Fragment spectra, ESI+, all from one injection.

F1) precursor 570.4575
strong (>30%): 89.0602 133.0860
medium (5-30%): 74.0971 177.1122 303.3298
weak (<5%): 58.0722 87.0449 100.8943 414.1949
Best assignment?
Ion formula probably C29H64NO9+. Likely class: Organooxygen compounds. (p = 0.83). Eluted at 651 s.
Structure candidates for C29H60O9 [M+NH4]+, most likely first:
- CCCCCCCCCCCCCOCCOCCOCCOCCOCCOCCOCCOCCO: 19%
- something else: 81%
Assigned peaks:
- 89.0602: C4H9O2+
- 133.0860: C6H13O3+
- 177.1122: C8H17O4+

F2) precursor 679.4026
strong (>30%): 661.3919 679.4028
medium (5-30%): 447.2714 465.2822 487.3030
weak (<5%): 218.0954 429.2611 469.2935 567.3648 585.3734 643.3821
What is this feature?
[M+Na]+ of C35H60O11; a weak lead is Monensin B, COC(C(C)C(=O)O)C(C)C1OC2(CCC(C)(C3CCC(C)(C4OC(C5OC(O)(CO)C(C)CC5C)CC4C)O3)O2)CC(O)C1C or something close to it. Likely class: Fatty Acyls. (p = 0.52). Eluted at 656 s.
Structure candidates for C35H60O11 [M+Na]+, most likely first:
- Monensin B, COC(C(C)C(=O)O)C(C)C1OC2(CCC(C)(C3CCC(C)(C4OC(C5OC(O)(CO)C(C)CC5C)CC4C)O3)O2)CC(O)C1C: 43%
- something else: 57%
Assigned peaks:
- 429.2611: C24H38NaO5+
- 447.2714: C24H40NaO6+
- 465.2822: C24H42NaO7+
- 469.2935: C27H42NaO5+
- 487.3030: C27H44NaO6+
- 661.3919: C35H58NaO10+ (loss of H2O)
- 679.4028: C35H60NaO11+ (precursor)

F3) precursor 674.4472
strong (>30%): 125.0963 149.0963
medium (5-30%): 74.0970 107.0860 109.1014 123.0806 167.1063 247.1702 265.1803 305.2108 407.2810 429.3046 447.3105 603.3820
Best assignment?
[M+NH4]+ of C35H60O11; a weak lead is Monensin B, COC(C(C)C(=O)O)C(C)C1OC2(CCC(C)(C3CCC(C)(C4OC(C5OC(O)(CO)C(C)CC5C)CC4C)O3)O2)CC(O)C1C or something close to it. Likely class: Fatty Acyls. (p = 0.52). Eluted at 656 s.
Structure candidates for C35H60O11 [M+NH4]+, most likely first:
- Monensin B, COC(C(C)C(=O)O)C(C)C1OC2(CCC(C)(C3CCC(C)(C4OC(C5OC(O)(CO)C(C)CC5C)CC4C)O3)O2)CC(O)C1C: 42%
- CCC1(C2OC(C3OC(O)(CO)C(C)CC3C)CC2C)CCC(C2(C)CCC3(CC(O)C(C)C(C(C)C(O)C(C)C(=O)O)O3)O2)O1: 5%
- something else: 53%
Assigned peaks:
- 107.0860: C8H11+
- 109.1014: C8H13+
- 123.0806: C8H11O+
- 125.0963: C8H13O+
- 149.0963: C10H13O+
- 167.1063: C10H15O2+
- 247.1702: C16H23O2+
- 265.1803: C16H25O3+
- 305.2108: C19H29O3+
- 407.2810: C24H39O5+

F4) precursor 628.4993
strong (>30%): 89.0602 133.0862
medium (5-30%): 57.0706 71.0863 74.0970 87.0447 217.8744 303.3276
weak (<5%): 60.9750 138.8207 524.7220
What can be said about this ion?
[M+NH4]+ of C32H66O10; a weak lead is CCCCCCCCCCCCCCOCCOCCOCCOCCOCCOCCOCCOCCOCCO or something close to it. Likely class: Organooxygen compounds. (p = 0.51). Eluted at 656 s.
Structure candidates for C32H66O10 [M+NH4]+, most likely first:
- CCCCCCCCCCCCCCOCCOCCOCCOCCOCCOCCOCCOCCOCCO: 51%
- something else: 49%
Assigned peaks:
- 57.0706: C4H9+
- 71.0863: C5H11+
- 87.0447: C4H7O2+
- 89.0602: C4H9O2+
- 133.0862: C6H13O3+

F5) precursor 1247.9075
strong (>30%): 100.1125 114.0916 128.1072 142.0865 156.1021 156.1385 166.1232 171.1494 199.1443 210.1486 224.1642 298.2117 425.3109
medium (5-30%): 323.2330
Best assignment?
Ion C64H119N12O12+, likely [M+NH4]+ of C64H115N11O12; structure open. Likely class: Peptidomimetics. (p = 0.98). Eluted at 657 s.
Structure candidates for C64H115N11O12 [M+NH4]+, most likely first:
- CC=CCC(C)C(O)C1C(=O)NC(CC)C(=O)N(C)CC(=O)N(C)C(CC(C)C)C(=O)NC(C(C)C)C(=O)N(C)C(CC(C)C)C(=O)NC(C(C)C)C(=O)NC(C)C(=O)N(C)C(CC(C)C)C(=O)N(C)C(CC(C)C)C(=O)N(C)C(C(C)C)C(=O)N1C: 19%
- CC=CCC(C)C(O)C1C(=O)NC(CCC)C(=O)N(C)CC(=O)N(C)C(CC(C)C)C(=O)NC(CC(C)C)C(=O)N(C)C(CC(C)C)C(=O)NC(C)C(=O)NC(C)C(=O)N(C)C(CC(C)C)C(=O)N(C)C(CC(C)C)C(=O)N(C)C(C(C)C)C(=O)N1C: 3%
- something else: 78%
Assigned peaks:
- 100.1125: C6H14N+
- 114.0916: C6H12NO+
- 128.1072: C7H14NO+
- 142.0865: C7H12NO2+
- 156.1021: C8H14NO2+
- 156.1385: C9H18NO+
- 166.1232: C10H16NO+
- 171.1494: C9H19N2O+
- 199.1443: C10H19N2O2+
- 210.1486: C12H20NO2+
- 224.1642: C13H22NO2+
- 298.2117: C13H26N6O2+•
- 323.2330: C18H31N2O3+

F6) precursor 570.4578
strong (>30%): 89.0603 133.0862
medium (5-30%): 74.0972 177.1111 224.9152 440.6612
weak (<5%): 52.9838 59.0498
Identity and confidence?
Ion formula probably C29H64NO9+. Likely class: Organooxygen compounds. (p = 0.83). Eluted at 658 s.
Structure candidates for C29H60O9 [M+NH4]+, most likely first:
- CCCCCCCCCCCCCOCCOCCOCCOCCOCCOCCOCCOCCO: 19%
- something else: 81%
Assigned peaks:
- 59.0498: C3H7O+
- 89.0603: C4H9O2+
- 133.0862: C6H13O3+

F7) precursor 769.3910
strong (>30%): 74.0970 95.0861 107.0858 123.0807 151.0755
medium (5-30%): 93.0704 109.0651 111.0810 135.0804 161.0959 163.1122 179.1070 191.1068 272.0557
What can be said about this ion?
[M+H]+ of C41H56N2O12; a weak lead is CCCNCc1c2c(O)c3c(O)c(C)c4c(c3c1O)C(=O)C(C)(OC=CC(OC)C(C)C(OC(C)=O)C(C)C(O)C(C)C(O)C(C)C=CC=C(C)C(=O)N2)O4 or something close to it. (p = 0.52). Eluted at 659 s.
Structure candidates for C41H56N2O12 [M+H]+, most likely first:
- CCN(CC)C(=O)COc1cc2c(O)c3c(O)c(C)c4c(c13)C(=O)C(C)(OC=CC(OC)C(C)C(O)C(C)C(O)C(C)C(O)C(C)C=CC=C(C)C(=O)N2)O4: 29%
- CCCNCc1c2c(O)c3c(O)c(C)c4c(c3c1O)C(=O)C(C)(OC=CC(OC)C(C)C(OC(C)=O)C(C)C(O)C(C)C(O)C(C)C=CC=C(C)C(=O)N2)O4: 7%
- something else: 64%
Assigned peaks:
- 74.0970: C4H12N+
- 93.0704: C7H9+
- 95.0861: C7H11+
- 107.0858: C8H11+
- 109.0651: C7H9O+
- 111.0810: C7H11O+
- 123.0807: C8H11O+
- 135.0804: C9H11O+
- 151.0755: C9H11O2+
- 161.0959: C11H13O+
- 163.1122: C11H15O+
- 179.1070: C11H15O2+
- 191.1068: C12H15O2+
- 272.0557: C14H10NO5+

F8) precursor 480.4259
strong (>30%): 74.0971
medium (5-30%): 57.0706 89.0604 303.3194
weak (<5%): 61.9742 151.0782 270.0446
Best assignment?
Ion formula probably C26H58NO6+. Likely class: Organooxygen compounds. A better scan would help confirm this. (p = 0.85). Eluted at 660 s.
Assigned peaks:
- 57.0706: C4H9+

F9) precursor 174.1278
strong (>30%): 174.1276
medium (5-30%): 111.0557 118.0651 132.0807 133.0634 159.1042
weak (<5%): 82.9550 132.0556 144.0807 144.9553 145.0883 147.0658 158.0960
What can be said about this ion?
[M+H]+ of C12H15N, probably 2,2,4-Trimethyl-1,2-dihydroquinoline, CC1=CC(C)(C)Nc2ccccc21. (p = 0.84). Eluted at 663 s.
Structure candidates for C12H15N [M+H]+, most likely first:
- 2,2,4-Trimethyl-1,2-dihydroquinoline, CC1=CC(C)(C)Nc2ccccc21: 84%
- something else: 16%
Assigned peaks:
- 118.0651: C8H8N+ (loss of C4H8)
- 132.0807: C9H10N+ (loss of C3H6)
- 144.0807: C10H10N+ (loss of C2H6)
- 145.0883: C10H11N+•
- 158.0960: C11H12N+ (loss of CH4)
- 159.1042: C11H13N+•
- 174.1276: C12H16N+ (precursor)

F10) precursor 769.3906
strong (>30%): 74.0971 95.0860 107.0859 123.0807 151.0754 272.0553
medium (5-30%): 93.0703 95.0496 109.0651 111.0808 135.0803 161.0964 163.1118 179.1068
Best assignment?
[M+H]+ of C41H56N2O12; a weak lead is CCCNCc1c2c(O)c3c(O)c(C)c4c(c3c1O)C(=O)C(C)(OC=CC(OC)C(C)C(OC(C)=O)C(C)C(O)C(C)C(O)C(C)C=CC=C(C)C(=O)N2)O4 or something close to it. (p = 0.52). Eluted at 666 s.
Structure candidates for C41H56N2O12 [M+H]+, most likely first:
- CCN(CC)C(=O)COc1cc2c(O)c3c(O)c(C)c4c(c13)C(=O)C(C)(OC=CC(OC)C(C)C(O)C(C)C(O)C(C)C(O)C(C)C=CC=C(C)C(=O)N2)O4: 29%
- CCCNCc1c2c(O)c3c(O)c(C)c4c(c3c1O)C(=O)C(C)(OC=CC(OC)C(C)C(OC(C)=O)C(C)C(O)C(C)C(O)C(C)C=CC=C(C)C(=O)N2)O4: 7%
- something else: 64%
Assigned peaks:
- 74.0971: C4H12N+
- 93.0703: C7H9+
- 95.0496: C6H7O+
- 95.0860: C7H11+
- 107.0859: C8H11+
- 109.0651: C7H9O+
- 111.0808: C7H11O+
- 123.0807: C8H11O+
- 135.0803: C9H11O+
- 151.0754: C9H11O2+
- 161.0964: C11H13O+
- 163.1118: C11H15O+
- 179.1068: C11H15O2+
- 272.0553: C14H10NO5+

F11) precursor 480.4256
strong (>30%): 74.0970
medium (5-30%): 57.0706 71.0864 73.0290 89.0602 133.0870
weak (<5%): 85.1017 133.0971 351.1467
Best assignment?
Ion formula probably C26H58NO6+. Likely class: Organooxygen compounds. (p = 0.87). Eluted at 667 s.
Assigned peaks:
- 57.0706: C4H9+
- 71.0864: C5H11+
- 73.0290: C3H5O2+

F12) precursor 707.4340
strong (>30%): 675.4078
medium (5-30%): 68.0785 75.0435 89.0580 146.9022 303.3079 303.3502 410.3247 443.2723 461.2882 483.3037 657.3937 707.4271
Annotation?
Ion C37H64NaO11+, likely [M+Na]+ of C37H64O11; structure open. Likely class: Fatty Acyls. A better scan would help confirm this. (p = 0.92). Eluted at 668 s.
Structure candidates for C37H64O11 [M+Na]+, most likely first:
- CCC1(C2OC(C3OC(O)(CO)C(C)CC3C)CC2C)CCC(C2(C)CCC3(CC(O)C(C)C(C(C)C(OC)C(C)C(=O)OC)O3)O2)O1: 10%
- CCC1(C2OC(C3OC(CO)(OC)C(C)CC3C)CC2C)CCC(C2(C)CCC3(CC(O)C(C)C(C(C)C(OC)C(C)C(=O)O)O3)O2)O1: 8%
- CCC1(C2OC(C3OC(O)(CO)C(C)CC3C)CC2C)CCC(C2(C)CCC3(CC(OC)C(C)C(C(C)C(OC)C(C)C(=O)O)O3)O2)O1: 6%
- Kijimicin, CCC(O)C1(C)CC(C)C(O)(C2CC(C)C(C3(C)CCC(C4CCC5(O4)OC(C(C)C(OC)C(C)C(=O)O)C(C)C(OC)C5C)O3)O2)O1: 6%
- something else: 70%
Assigned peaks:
- 75.0435: C3H7O2+
- 461.2882: C25H42NaO6+
- 675.4078: C36H60NaO10+ (loss of CH4O)
- 707.4271: C37H64NaO11+ (precursor)

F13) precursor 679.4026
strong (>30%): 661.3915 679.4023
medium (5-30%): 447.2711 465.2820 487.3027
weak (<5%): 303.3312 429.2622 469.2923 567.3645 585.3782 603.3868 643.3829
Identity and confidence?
[M+Na]+ of C35H60O11; a weak lead is Monensin B, COC(C(C)C(=O)O)C(C)C1OC2(CCC(C)(C3CCC(C)(C4OC(C5OC(O)(CO)C(C)CC5C)CC4C)O3)O2)CC(O)C1C or something close to it. (p = 0.52). Eluted at 669 s.
Structure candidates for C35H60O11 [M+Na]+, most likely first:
- Monensin B, COC(C(C)C(=O)O)C(C)C1OC2(CCC(C)(C3CCC(C)(C4OC(C5OC(O)(CO)C(C)CC5C)CC4C)O3)O2)CC(O)C1C: 43%
- something else: 57%
Assigned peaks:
- 429.2622: C24H38NaO5+
- 447.2711: C24H40NaO6+
- 465.2820: C24H42NaO7+
- 487.3027: C27H44NaO6+
- 661.3915: C35H58NaO10+ (loss of H2O)
- 679.4023: C35H60NaO11+ (precursor)

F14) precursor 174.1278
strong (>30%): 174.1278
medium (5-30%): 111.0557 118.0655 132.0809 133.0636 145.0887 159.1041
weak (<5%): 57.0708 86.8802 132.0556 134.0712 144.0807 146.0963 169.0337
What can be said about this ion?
[M+H]+ of C12H15N, probably 2,2,4-Trimethyl-1,2-dihydroquinoline, CC1=CC(C)(C)Nc2ccccc21. Likely class: Quinolines and derivatives. (p = 0.84). Eluted at 670 s.
Structure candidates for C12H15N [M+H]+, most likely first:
- 2,2,4-Trimethyl-1,2-dihydroquinoline, CC1=CC(C)(C)Nc2ccccc21: 84%
- something else: 16%
Assigned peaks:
- 57.0708: C4H9+
- 118.0655: C8H8N+ (loss of C4H8)
- 132.0809: C9H10N+ (loss of C3H6)
- 144.0807: C10H10N+ (loss of C2H6)
- 145.0887: C10H11N+•
- 146.0963: C10H12N+ (loss of C2H4)
- 159.1041: C11H13N+•
- 174.1278: C12H16N+ (precursor)

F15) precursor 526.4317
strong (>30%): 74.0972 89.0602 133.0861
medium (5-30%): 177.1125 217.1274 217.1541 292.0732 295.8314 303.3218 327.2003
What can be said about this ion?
Ion formula probably C27H60NO8+. (p = 0.62). Eluted at 670 s.

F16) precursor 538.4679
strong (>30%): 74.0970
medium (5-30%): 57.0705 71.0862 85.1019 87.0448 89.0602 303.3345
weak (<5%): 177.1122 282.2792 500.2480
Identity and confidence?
Ion formula probably C29H64NO7+. (p = 0.80). Eluted at 670 s.
Assigned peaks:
- 57.0705: C4H9+
- 71.0862: C5H11+
- 85.1019: C6H13+
- 87.0448: C4H7O2+
- 282.2792: C18H36NO+

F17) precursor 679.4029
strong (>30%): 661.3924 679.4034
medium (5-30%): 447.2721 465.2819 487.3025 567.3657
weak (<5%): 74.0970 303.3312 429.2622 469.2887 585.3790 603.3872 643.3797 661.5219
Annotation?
[M+Na]+ of C35H60O11; a weak lead is Monensin B, COC(C(C)C(=O)O)C(C)C1OC2(CCC(C)(C3CCC(C)(C4OC(C5OC(O)(CO)C(C)CC5C)CC4C)O3)O2)CC(O)C1C or something close to it. Likely class: Fatty Acyls. (p = 0.52). Eluted at 675 s.
Structure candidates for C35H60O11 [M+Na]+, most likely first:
- Monensin B, COC(C(C)C(=O)O)C(C)C1OC2(CCC(C)(C3CCC(C)(C4OC(C5OC(O)(CO)C(C)CC5C)CC4C)O3)O2)CC(O)C1C: 43%
- something else: 57%
Assigned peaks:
- 429.2622: C24H38NaO5+
- 447.2721: C24H40NaO6+
- 465.2819: C24H42NaO7+
- 487.3025: C27H44NaO6+
- 585.3790: C35H53O7+ (loss of H7NaO4)
- 603.3872: C33H56NaO8+ (loss of C2H4O3)
- 661.3924: C35H58NaO10+ (loss of H2O)
- 679.4034: C35H60NaO11+ (precursor)

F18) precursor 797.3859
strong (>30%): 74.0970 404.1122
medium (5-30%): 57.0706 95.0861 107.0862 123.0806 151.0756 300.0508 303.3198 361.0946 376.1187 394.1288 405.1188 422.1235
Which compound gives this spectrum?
Ion C42H57N2O13+, likely [M+H]+ of C42H56N2O13; structure open. A better scan would help confirm this. (p = 0.72). Eluted at 676 s.
Assigned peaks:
- 57.0706: C4H9+
- 74.0970: C4H12N+
- 95.0861: C7H11+
- 107.0862: C8H11+
- 123.0806: C8H11O+
- 151.0756: C9H11O2+
- 300.0508: C15H10NO6+
- 376.1187: C22H18NO5+
- 394.1288: C22H20NO6+
- 405.1188: C20H21O9+
- 422.1235: C23H20NO7+

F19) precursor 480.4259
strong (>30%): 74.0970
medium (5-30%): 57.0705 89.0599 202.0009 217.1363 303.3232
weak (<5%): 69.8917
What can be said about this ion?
Ion formula probably C26H58NO6+. A better scan would help confirm this. (p = 0.85). Eluted at 676 s.
Assigned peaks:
- 57.0705: C4H9+

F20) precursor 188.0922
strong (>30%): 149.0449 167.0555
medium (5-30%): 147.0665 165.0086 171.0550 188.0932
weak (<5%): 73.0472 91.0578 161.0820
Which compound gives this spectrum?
Reads as siloxane background ion. (p = 0.95). Eluted at 677 s.

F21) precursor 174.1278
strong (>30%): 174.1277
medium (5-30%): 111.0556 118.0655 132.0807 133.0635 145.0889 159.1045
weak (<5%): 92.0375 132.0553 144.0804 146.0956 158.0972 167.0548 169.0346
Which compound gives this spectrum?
[M+H]+ of C12H15N, probably 2,2,4-Trimethyl-1,2-dihydroquinoline, CC1=CC(C)(C)Nc2ccccc21. Likely class: Quinolines and derivatives. (p = 0.84). Eluted at 677 s.
Structure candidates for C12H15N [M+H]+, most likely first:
- 2,2,4-Trimethyl-1,2-dihydroquinoline, CC1=CC(C)(C)Nc2ccccc21: 84%
- something else: 16%
Assigned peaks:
- 118.0655: C8H8N+ (loss of C4H8)
- 132.0807: C9H10N+ (loss of C3H6)
- 144.0804: C10H10N+ (loss of C2H6)
- 145.0889: C10H11N+•
- 158.0972: C11H12N+ (loss of CH4)
- 159.1045: C11H13N+•
- 174.1277: C12H16N+ (precursor)

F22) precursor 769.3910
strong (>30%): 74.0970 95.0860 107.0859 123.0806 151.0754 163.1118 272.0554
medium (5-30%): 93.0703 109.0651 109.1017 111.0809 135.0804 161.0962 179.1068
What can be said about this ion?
[M+H]+ of C41H56N2O12; a weak lead is CCCNCc1c2c(O)c3c(O)c(C)c4c(c3c1O)C(=O)C(C)(OC=CC(OC)C(C)C(OC(C)=O)C(C)C(O)C(C)C(O)C(C)C=CC=C(C)C(=O)N2)O4 or something close to it. (p = 0.52). Eluted at 678 s.
Structure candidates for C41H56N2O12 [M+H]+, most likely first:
- CCN(CC)C(=O)COc1cc2c(O)c3c(O)c(C)c4c(c13)C(=O)C(C)(OC=CC(OC)C(C)C(O)C(C)C(O)C(C)C(O)C(C)C=CC=C(C)C(=O)N2)O4: 29%
- CCCNCc1c2c(O)c3c(O)c(C)c4c(c3c1O)C(=O)C(C)(OC=CC(OC)C(C)C(OC(C)=O)C(C)C(O)C(C)C(O)C(C)C=CC=C(C)C(=O)N2)O4: 7%
- something else: 64%
Assigned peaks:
- 74.0970: C4H12N+
- 93.0703: C7H9+
- 95.0860: C7H11+
- 107.0859: C8H11+
- 109.0651: C7H9O+
- 109.1017: C8H13+
- 111.0809: C7H11O+
- 123.0806: C8H11O+
- 135.0804: C9H11O+
- 151.0754: C9H11O2+
- 161.0962: C11H13O+
- 163.1118: C11H15O+
- 179.1068: C11H15O2+
- 272.0554: C14H10NO5+

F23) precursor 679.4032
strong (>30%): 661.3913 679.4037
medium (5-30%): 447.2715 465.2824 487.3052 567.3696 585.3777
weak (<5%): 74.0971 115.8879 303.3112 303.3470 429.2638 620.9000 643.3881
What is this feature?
[M+Na]+ of C35H60O11; a weak lead is Monensin B, COC(C(C)C(=O)O)C(C)C1OC2(CCC(C)(C3CCC(C)(C4OC(C5OC(O)(CO)C(C)CC5C)CC4C)O3)O2)CC(O)C1C or something close to it. Likely class: Fatty Acyls. (p = 0.52). Eluted at 681 s.
Structure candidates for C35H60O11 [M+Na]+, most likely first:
- Monensin B, COC(C(C)C(=O)O)C(C)C1OC2(CCC(C)(C3CCC(C)(C4OC(C5OC(O)(CO)C(C)CC5C)CC4C)O3)O2)CC(O)C1C: 43%
- something else: 57%
Assigned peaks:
- 447.2715: C24H40NaO6+
- 465.2824: C24H42NaO7+
- 487.3052: C27H44NaO6+
- 661.3913: C35H58NaO10+ (loss of H2O)
- 679.4037: C35H60NaO11+ (precursor)

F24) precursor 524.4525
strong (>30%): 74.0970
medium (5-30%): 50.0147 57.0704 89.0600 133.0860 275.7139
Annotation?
Ion formula C28H62NO7+; adduct and structure open. A better scan would help confirm this. (p = 0.95). Eluted at 682 s.
Assigned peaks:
- 57.0704: C4H9+

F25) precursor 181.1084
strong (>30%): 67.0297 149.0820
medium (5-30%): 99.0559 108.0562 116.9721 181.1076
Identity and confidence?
Ion formula probably C8H13N4O+. (p = 0.81). Eluted at 683 s.
Assigned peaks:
- 67.0297: C3H3N2+
- 99.0559: C4H7N2O+ (loss of C4H6N2)
- 108.0562: C5H6N3+ (loss of C3H7NO)
- 149.0820: C7H9N4+ (loss of CH4O)
- 181.1076: C8H13N4O+ (precursor)

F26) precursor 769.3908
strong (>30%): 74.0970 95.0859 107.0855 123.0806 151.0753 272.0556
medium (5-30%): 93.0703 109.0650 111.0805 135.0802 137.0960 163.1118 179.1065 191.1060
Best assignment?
[M+H]+ of C41H56N2O12; a weak lead is CCCNCc1c2c(O)c3c(O)c(C)c4c(c3c1O)C(=O)C(C)(OC=CC(OC)C(C)C(OC(C)=O)C(C)C(O)C(C)C(O)C(C)C=CC=C(C)C(=O)N2)O4 or something close to it. (p = 0.52). Eluted at 684 s.
Structure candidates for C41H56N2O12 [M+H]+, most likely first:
- CCN(CC)C(=O)COc1cc2c(O)c3c(O)c(C)c4c(c13)C(=O)C(C)(OC=CC(OC)C(C)C(O)C(C)C(O)C(C)C(O)C(C)C=CC=C(C)C(=O)N2)O4: 29%
- CCCNCc1c2c(O)c3c(O)c(C)c4c(c3c1O)C(=O)C(C)(OC=CC(OC)C(C)C(OC(C)=O)C(C)C(O)C(C)C(O)C(C)C=CC=C(C)C(=O)N2)O4: 7%
- something else: 64%
Assigned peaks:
- 74.0970: C4H12N+
- 93.0703: C7H9+
- 95.0859: C7H11+
- 107.0855: C8H11+
- 109.0650: C7H9O+
- 111.0805: C7H11O+
- 123.0806: C8H11O+
- 135.0802: C9H11O+
- 137.0960: C9H13O+
- 151.0753: C9H11O2+
- 163.1118: C11H15O+
- 179.1065: C11H15O2+
- 191.1060: C12H15O2+
- 272.0556: C14H10NO5+

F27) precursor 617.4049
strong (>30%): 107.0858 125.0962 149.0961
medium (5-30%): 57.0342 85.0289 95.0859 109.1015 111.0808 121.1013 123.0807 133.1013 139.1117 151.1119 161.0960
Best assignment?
Ion formula probably C36H57O8+. (p = 0.58). Eluted at 688 s.
Assigned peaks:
- 57.0342: C3H5O+
- 85.0289: C4H5O2+
- 95.0859: C7H11+
- 107.0858: C8H11+
- 109.1015: C8H13+
- 111.0808: C7H11O+
- 121.1013: C9H13+
- 123.0807: C8H11O+
- 125.0962: C8H13O+
- 133.1013: C10H13+
- 139.1117: C9H15O+
- 149.0961: C10H13O+
- 151.1119: C10H15O+
- 161.0960: C11H13O+

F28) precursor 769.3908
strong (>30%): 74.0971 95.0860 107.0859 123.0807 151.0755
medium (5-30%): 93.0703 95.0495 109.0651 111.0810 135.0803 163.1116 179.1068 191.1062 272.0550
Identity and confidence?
[M+H]+ of C41H56N2O12; a weak lead is CCCNCc1c2c(O)c3c(O)c(C)c4c(c3c1O)C(=O)C(C)(OC=CC(OC)C(C)C(OC(C)=O)C(C)C(O)C(C)C(O)C(C)C=CC=C(C)C(=O)N2)O4 or something close to it. (p = 0.52). Eluted at 696 s.
Structure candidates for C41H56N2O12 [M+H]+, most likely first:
- CCN(CC)C(=O)COc1cc2c(O)c3c(O)c(C)c4c(c13)C(=O)C(C)(OC=CC(OC)C(C)C(O)C(C)C(O)C(C)C(O)C(C)C=CC=C(C)C(=O)N2)O4: 29%
- CCCNCc1c2c(O)c3c(O)c(C)c4c(c3c1O)C(=O)C(C)(OC=CC(OC)C(C)C(OC(C)=O)C(C)C(O)C(C)C(O)C(C)C=CC=C(C)C(=O)N2)O4: 7%
- something else: 64%
Assigned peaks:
- 74.0971: C4H12N+
- 93.0703: C7H9+
- 95.0495: C6H7O+
- 95.0860: C7H11+
- 107.0859: C8H11+
- 109.0651: C7H9O+
- 111.0810: C7H11O+
- 123.0807: C8H11O+
- 135.0803: C9H11O+
- 151.0755: C9H11O2+
- 163.1116: C11H15O+
- 179.1068: C11H15O2+
- 191.1062: C12H15O2+
- 272.0550: C14H10NO5+

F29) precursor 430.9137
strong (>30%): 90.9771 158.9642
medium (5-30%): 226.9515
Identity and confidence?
Likely salt cluster ion: C6H6O12Na7+. (p = 0.84). Eluted at 696 s.

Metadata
Instrument: Q Exactive HF
Preparation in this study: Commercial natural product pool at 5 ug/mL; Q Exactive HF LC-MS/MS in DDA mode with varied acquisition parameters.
Run details: method: DDA, Top 15; material: commercial natural products pool; dose: 5 ug/mL
Title: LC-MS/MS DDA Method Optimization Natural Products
Keywords: Natural compounds, Parameters, DDA
